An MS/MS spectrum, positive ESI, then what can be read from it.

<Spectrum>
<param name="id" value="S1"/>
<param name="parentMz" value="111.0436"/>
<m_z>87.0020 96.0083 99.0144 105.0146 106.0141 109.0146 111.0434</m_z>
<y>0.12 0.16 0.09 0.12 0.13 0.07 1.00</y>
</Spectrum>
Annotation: Tentative composition C6H7O2+. This scan alone may not settle the call. RT 0.6 min.

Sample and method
Organism: Homo sapiens
Mass spectrometer: maXis
Study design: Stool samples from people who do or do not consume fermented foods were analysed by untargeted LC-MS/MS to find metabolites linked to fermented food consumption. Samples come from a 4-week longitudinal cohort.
Material: feces
Data set: Danone fermentation study
Accession: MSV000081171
